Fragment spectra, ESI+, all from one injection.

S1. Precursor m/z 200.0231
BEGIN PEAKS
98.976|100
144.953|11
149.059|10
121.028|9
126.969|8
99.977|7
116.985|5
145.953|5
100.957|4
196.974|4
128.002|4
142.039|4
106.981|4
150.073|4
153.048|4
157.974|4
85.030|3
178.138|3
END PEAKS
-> Likely inorganic or metal-containing ion. Elutes at 358 s.

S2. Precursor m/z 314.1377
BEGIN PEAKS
268.096|100 C16H14NO3+ (loss of C2H6O)
269.099|23
212.108|15
213.107|7
149.062|6
212.200|5
142.986|5
190.028|5
145.049|4 C6H9O4+
266.112|4
275.151|4
120.088|4
128.059|4
232.214|4
213.206|4
280.072|4
109.100|4
112.053|4
END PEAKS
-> [M+H]+ of C18H19NO4; best candidate, uncertain: Coumarin 314, CCOC(=O)c1cc2cc3c4c(c2oc1=O)CCCN4CCC3. A better scan would help confirm this. Elutes at 361 s.
Ranked candidates for C18H19NO4 [M+H]+: Coumarin 314, CCOC(=O)c1cc2cc3c4c(c2oc1=O)CCCN4CCC3, p=0.53 | something else, p=0.47

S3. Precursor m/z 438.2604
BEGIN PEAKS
184.072|100 C5H15NO4P+
125.001|17
86.097|12 C5H12N+
186.077|11
313.271|9
361.245|8
436.200|8
169.064|8 C12H9O+
323.235|7 C16H36O4P+
414.250|7
274.144|7
110.074|7
243.240|7
296.195|7
394.228|7
123.056|6
161.005|6
291.166|6
END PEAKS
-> Tentatively the lipid LPC 12:1 or its isomer PC O-12:1 (C20H40NO7P, [M+H]+). Elutes at 362 s.

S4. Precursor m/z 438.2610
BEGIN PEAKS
184.072|100 C5H15NO4P+
185.077|15
125.002|12
69.071|9 C5H9+
352.187|8 C15H31NO6P+ (loss of C5H10O)
151.115|8
86.097|7 C5H12N+
166.062|7 C5H13NO3P+
97.041|6
303.117|6
313.209|6
364.221|6
178.115|6
126.015|5
259.102|5
295.207|5
99.046|5
205.110|5
END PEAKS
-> Tentative composition C20H41NO7P+. Elutes at 363 s.

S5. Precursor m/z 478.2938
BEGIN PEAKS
337.274|100 C21H37O3+
184.073|66 C5H15NO4P+
338.277|31
263.235|18 C18H31O+
306.279|15 C20H36NO+
419.209|12
81.069|12 C6H9+
98.983|12
123.118|11
319.265|11
125.096|10 C8H13O+
74.934|10
155.009|10
212.892|10
346.999|9
240.099|9 C8H19NO5P+
109.100|9
334.265|8
END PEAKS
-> Tentative composition C23H45NO7P+. Elutes at 373 s.

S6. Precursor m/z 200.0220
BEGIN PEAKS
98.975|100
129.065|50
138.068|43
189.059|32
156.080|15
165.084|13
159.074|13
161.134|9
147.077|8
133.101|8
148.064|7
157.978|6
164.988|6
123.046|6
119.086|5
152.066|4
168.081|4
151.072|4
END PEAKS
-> Likely inorganic or metal-containing ion. A better scan would help confirm this. Elutes at 374 s.

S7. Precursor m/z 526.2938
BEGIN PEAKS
385.274|100 C25H37O3+
481.234|53 C25H38O7P+ (loss of C2H7N)
184.073|44 C5H15NO4P+
98.985|35 H4O4P+
354.288|23
145.100|21 C11H13+
482.240|20
119.084|19
131.086|18 C10H11+
147.081|17 C10H11O+
93.070|16 C7H9+
386.273|14
213.164|13 C16H21+
297.093|11
198.051|11 C5H13NO5P+
402.269|11
194.998|11
105.071|11
END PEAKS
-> Tentative composition C27H45NO7P+. Class: Glycerophospholipids. Elutes at 376 s.

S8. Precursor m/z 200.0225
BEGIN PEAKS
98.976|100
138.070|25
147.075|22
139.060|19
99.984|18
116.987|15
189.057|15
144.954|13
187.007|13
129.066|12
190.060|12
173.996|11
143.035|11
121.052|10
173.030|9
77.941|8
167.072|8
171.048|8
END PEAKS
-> Likely inorganic or metal-containing ion. A better scan would help confirm this. Elutes at 377 s.

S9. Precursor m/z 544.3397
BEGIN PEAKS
184.072|100 C5H15NO4P+
104.107|29 C5H14NO+
544.339|16 C28H51NO7P+ precursor
483.247|8
86.097|5 C5H12N+
185.077|5
526.330|5 C28H49NO6P+ (loss of H2O)
125.000|4 C2H6O4P+
105.110|4
484.249|3
542.324|3
146.980|3
527.335|2
END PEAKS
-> Likely the lipid LPC 20:4 (C28H50NO7P, [M+H]+). Elutes at 379 s.

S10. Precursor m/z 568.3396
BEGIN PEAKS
184.072|100 C5H15NO4P+
104.107|29 C5H14NO+
568.340|19 C30H51NO7P+ precursor
185.075|6
125.000|6 C2H6O4P+
507.251|6
550.328|5 C30H49NO6P+ (loss of H2O)
86.096|3
146.981|3
105.111|3
166.062|3
258.108|3
508.256|2
END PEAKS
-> Likely the lipid LPC 22:6 (C30H50NO7P, [M+H]+). Elutes at 379 s.

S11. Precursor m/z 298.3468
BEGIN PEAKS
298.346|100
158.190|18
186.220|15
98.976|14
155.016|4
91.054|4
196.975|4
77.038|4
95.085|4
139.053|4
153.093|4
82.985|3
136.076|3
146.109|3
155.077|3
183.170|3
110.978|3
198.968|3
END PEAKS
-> Tentative composition C20H44N+. Elutes at 390 s.

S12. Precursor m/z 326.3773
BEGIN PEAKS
326.377|100 C22H48N+ precursor
186.221|20 C12H28N+
187.225|2
184.205|2 C12H26N+
END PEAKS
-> [M]+ of C22H48N; probably Didecyl-dimethylammonium, CCCCCCCCCC[N+](C)(C)CCCCCCCCCC or a near isomer. Elutes at 397 s.
Ranked candidates for C22H48N [M]+: Didecyl-dimethylammonium, CCCCCCCCCC[N+](C)(C)CCCCCCCCCC, p=0.81 | something else, p=0.19

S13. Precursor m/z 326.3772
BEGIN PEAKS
326.378|100 C22H48N+ precursor
186.221|22 C12H28N+
187.224|2
184.205|2 C12H26N+
END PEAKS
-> [M]+ of C22H48N; probably Didecyl-dimethylammonium, CCCCCCCCCC[N+](C)(C)CCCCCCCCCC or a near isomer. Elutes at 398 s.
Ranked candidates for C22H48N [M]+: Didecyl-dimethylammonium, CCCCCCCCCC[N+](C)(C)CCCCCCCCCC, p=0.81 | something else, p=0.19

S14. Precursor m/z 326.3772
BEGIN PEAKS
326.377|100 C22H48N+ precursor
186.221|22 C12H28N+
187.224|2
184.205|2 C12H26N+
END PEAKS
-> [M]+ of C22H48N; probably Didecyl-dimethylammonium, CCCCCCCCCC[N+](C)(C)CCCCCCCCCC or a near isomer. Elutes at 400 s.
Ranked candidates for C22H48N [M]+: Didecyl-dimethylammonium, CCCCCCCCCC[N+](C)(C)CCCCCCCCCC, p=0.81 | something else, p=0.19

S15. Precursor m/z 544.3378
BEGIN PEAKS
485.265|100 C23H43NaO7P+ (loss of C3H9N)
104.107|36 C5H14NO+
486.266|26
146.981|22 C2H5NaO4P+
544.338|22 C26H52NNaO7P+ precursor
339.289|10 C21H39O3+
184.071|10
86.096|6 C5H12N+
340.293|5
361.271|4
185.075|4
487.258|4
176.991|3
125.000|3
129.111|3
263.098|2
505.319|2
60.084|2
END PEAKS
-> Tentatively the lipid LPC 18:1 (C26H52NO7P, [M+Na]+). Elutes at 406 s.

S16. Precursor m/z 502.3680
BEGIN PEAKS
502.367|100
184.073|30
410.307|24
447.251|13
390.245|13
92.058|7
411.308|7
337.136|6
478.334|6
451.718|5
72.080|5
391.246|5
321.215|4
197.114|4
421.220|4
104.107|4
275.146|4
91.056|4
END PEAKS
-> Fragments with one fitting formula: 104.107 C5H14NO+, 72.080 C4H10N+. Elutes at 409 s.

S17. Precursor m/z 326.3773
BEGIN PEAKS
326.377|100 C22H48N+ precursor
186.221|23 C12H28N+
187.224|2
184.205|2 C12H26N+
85.102|1
END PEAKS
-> [M]+ of C22H48N; probably Didecyl-dimethylammonium, CCCCCCCCCC[N+](C)(C)CCCCCCCCCC or a near isomer. Class: Organonitrogen compounds. Elutes at 416 s.
Ranked candidates for C22H48N [M]+: Didecyl-dimethylammonium, CCCCCCCCCC[N+](C)(C)CCCCCCCCCC, p=0.81 | something else, p=0.19

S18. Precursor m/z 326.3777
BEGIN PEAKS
326.378|100 C22H48N+ precursor
186.221|22 C12H28N+
187.224|2
184.205|2 C12H26N+
END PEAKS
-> [M]+ of C22H48N; probably Didecyl-dimethylammonium, CCCCCCCCCC[N+](C)(C)CCCCCCCCCC or a near isomer. Class: Organonitrogen compounds. Elutes at 418 s.
Ranked candidates for C22H48N [M]+: Didecyl-dimethylammonium, CCCCCCCCCC[N+](C)(C)CCCCCCCCCC, p=0.81 | something else, p=0.19

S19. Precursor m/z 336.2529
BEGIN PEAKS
86.061|100 C4H8NO+
224.127|18 C12H18NO3+
196.134|14 C11H18NO2+
121.062|6
256.965|6
203.104|6
308.255|6
161.097|5 C11H13O+
98.986|4
87.062|4
163.146|4
95.062|4
249.144|4
130.051|4
159.114|3
183.087|3
218.101|3
71.073|3
END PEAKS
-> Ion C20H34NO3+, likely [M+H]+ of C20H33NO3; structure open. A better scan would help confirm this. Elutes at 420 s.

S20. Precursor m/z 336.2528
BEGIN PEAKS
86.060|100 C4H8NO+
196.132|41 C11H18NO2+
224.127|30 C12H18NO3+
87.063|9
225.124|4
170.157|4
308.262|4
184.075|4
135.004|3
122.070|3
139.071|3
146.079|3
76.075|3
121.068|2
251.150|2
233.196|2
334.138|2
110.070|2
END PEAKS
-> Ion C20H34NO3+, likely [M+H]+ of C20H33NO3; structure open. Elutes at 422 s.
Ranked candidates for C20H33NO3 [M+H]+: CN(C=O)CCOCCOc1ccc(C(C)(C)CC(C)(C)C)cc1 (in silico), p=0.15 | something else, p=0.85

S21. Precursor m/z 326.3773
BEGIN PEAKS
326.377|100 C22H48N+ precursor
186.220|21 C12H28N+
187.224|2
184.205|2 C12H26N+
END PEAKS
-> [M]+ of C22H48N; probably Didecyl-dimethylammonium, CCCCCCCCCC[N+](C)(C)CCCCCCCCCC or a near isomer. Class: Organonitrogen compounds. Elutes at 433 s.
Ranked candidates for C22H48N [M]+: Didecyl-dimethylammonium, CCCCCCCCCC[N+](C)(C)CCCCCCCCCC, p=0.81 | something else, p=0.19

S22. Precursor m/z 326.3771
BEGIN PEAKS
326.377|100 C22H48N+ precursor
186.221|22 C12H28N+
187.224|2
184.205|2 C12H26N+
END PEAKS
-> [M]+ of C22H48N; probably Didecyl-dimethylammonium, CCCCCCCCCC[N+](C)(C)CCCCCCCCCC or a near isomer. Elutes at 434 s.
Ranked candidates for C22H48N [M]+: Didecyl-dimethylammonium, CCCCCCCCCC[N+](C)(C)CCCCCCCCCC, p=0.81 | something else, p=0.19

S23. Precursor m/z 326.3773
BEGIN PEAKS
326.377|100 C22H48N+ precursor
186.221|18 C12H28N+
187.224|2
184.205|2 C12H26N+
END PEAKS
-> [M]+ of C22H48N; probably Didecyl-dimethylammonium, CCCCCCCCCC[N+](C)(C)CCCCCCCCCC or a near isomer. Class: Organonitrogen compounds. Elutes at 436 s.
Ranked candidates for C22H48N [M]+: Didecyl-dimethylammonium, CCCCCCCCCC[N+](C)(C)CCCCCCCCCC, p=0.81 | something else, p=0.19

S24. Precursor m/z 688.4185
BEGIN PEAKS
629.344|100 C30H55NaO10P+ (loss of C3H9N)
505.350|100
688.418|82 C33H64NNaO10P+ precursor
506.355|36
630.350|36
184.073|30
146.982|28 C2H5NaO4P+
86.096|11 C5H12N+
373.102|9
483.363|9 C26H52NaO6+
631.353|8
632.356|6
125.096|5 C8H13O+
336.123|4
484.370|4
171.101|4
487.282|4
546.359|3
END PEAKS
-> Tentatively the lipid PC 25:1;O2 (C33H64NO10P, [M+Na]+). Elutes at 441 s.

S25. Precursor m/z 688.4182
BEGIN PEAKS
505.350|100
184.073|73
688.418|70 C33H64NNaO10P+ precursor
629.346|64
630.348|26
506.355|25
146.982|17 C2H5NaO4P+
631.355|11 C30H57NaO10P+ (loss of C3H7N)
483.362|8
104.106|8 C5H14NO+
124.998|7
326.381|7
227.127|7 C12H19O4+
507.356|7
649.262|7
171.102|6 C9H15O3+
85.102|6
278.204|6
END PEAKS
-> Tentatively the lipid PC 25:1;O2 (C33H64NO10P, [M+Na]+). Elutes at 443 s.

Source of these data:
Mass spectrometer: impact
Sample metadata: time: 72 h; medium: Cordwell artificial sputum medium; run type: medium control; setting: static 24-well plate, 37 C
Project: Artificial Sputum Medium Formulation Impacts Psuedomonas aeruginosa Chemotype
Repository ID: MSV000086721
